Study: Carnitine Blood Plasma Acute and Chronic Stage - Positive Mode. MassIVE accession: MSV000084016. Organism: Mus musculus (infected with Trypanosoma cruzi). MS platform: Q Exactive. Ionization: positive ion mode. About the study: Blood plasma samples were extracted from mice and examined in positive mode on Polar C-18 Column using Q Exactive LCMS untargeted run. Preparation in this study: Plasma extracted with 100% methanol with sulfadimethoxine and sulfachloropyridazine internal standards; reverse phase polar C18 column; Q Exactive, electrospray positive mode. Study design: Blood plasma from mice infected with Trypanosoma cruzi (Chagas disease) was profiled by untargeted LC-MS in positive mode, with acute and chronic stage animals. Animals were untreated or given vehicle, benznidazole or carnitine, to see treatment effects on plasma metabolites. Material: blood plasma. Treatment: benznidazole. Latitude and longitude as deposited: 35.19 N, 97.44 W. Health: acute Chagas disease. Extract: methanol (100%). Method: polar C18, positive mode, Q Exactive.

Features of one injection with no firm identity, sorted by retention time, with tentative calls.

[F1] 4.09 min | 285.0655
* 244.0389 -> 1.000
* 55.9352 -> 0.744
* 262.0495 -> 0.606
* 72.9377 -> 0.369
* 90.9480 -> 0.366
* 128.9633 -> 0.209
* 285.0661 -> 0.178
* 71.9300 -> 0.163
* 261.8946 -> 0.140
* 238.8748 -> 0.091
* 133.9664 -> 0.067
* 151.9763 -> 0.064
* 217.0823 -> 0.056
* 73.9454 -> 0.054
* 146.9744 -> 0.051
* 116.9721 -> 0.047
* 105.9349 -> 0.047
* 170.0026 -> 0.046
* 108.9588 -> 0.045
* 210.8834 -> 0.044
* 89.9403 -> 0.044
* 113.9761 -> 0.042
Probably not a sample metabolite as such: iron adduct ion, FeC8H22N2O3Cl+.

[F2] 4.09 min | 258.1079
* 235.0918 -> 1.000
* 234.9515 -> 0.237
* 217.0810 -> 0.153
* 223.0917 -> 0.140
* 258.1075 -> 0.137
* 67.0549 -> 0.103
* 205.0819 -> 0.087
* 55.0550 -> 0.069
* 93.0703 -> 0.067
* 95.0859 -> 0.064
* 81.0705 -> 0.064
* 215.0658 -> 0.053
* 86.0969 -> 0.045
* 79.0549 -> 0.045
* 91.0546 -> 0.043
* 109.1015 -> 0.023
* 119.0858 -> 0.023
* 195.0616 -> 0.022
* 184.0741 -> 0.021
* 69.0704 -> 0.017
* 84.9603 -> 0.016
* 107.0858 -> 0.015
Fragments with one fitting formula: 93.0703 C7H9+, 67.0549 C5H7+, 55.0550 C4H7+. No formula scored well. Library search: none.

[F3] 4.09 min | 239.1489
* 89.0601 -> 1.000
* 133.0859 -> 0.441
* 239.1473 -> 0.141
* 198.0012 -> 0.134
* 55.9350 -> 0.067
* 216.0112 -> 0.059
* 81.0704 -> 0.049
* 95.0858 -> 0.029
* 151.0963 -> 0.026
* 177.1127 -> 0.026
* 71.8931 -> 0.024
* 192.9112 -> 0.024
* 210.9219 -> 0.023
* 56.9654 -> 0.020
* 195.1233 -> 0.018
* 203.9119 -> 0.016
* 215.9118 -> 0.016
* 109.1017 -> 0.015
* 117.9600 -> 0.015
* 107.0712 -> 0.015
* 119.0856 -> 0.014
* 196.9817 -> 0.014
[M+H]+ of C10H22O6, probably pentaethylene glycol, OCCOCCOCCOCCOCCO. Class: Organooxygen compounds.
Fragment ions: 239.1473 precursor; 133.0859 C6H13O3+ (piece *CCOCCOCCO); 89.0601 C4H9O2+ (piece *CCOCCO); 81.0704 C6H9+ (loss of C4H14O6)
Possible structures for C10H22O6 [M+H]+ (probability): pentaethylene glycol, OCCOCCOCCOCCOCCO (0.80); other (0.20)
